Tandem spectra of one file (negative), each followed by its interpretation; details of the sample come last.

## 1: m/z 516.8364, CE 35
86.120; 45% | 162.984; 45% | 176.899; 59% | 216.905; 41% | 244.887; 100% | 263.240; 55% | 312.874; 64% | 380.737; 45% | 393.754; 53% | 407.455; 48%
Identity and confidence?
Reads as inorganic or metal-containing ion. The spectrum may be mixed. It comes off at 0.8 min.

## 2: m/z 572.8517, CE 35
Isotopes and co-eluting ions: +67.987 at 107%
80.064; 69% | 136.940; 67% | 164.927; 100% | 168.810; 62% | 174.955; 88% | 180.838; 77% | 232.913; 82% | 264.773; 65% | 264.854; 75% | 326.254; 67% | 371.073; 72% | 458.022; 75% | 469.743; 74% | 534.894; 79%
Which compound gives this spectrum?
Reads as inorganic or metal-containing ion. It comes off at 0.9 min.

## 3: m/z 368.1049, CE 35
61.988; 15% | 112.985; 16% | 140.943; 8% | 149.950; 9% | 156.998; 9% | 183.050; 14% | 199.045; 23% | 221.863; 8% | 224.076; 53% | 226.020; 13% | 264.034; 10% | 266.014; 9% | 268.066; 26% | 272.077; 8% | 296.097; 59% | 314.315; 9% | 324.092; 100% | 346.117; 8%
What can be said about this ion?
Candidate ion formulas, none certain: C18H20ClFNO4- (score 0.19, explains 53%). It comes off at 1.7 min.

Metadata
Organism: Homo sapiens
MS platform: Obitrap ID-X Tribrid
Study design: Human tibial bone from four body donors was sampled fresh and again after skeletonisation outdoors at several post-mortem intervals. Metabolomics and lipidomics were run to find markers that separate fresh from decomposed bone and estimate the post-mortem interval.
Material: tibial bone
Clinical group: deceased body donor
Decomposition stage: Skeletonised
Method: HILIC, negative ESI, metabolomics
Time: 872 days post-mortem
Study: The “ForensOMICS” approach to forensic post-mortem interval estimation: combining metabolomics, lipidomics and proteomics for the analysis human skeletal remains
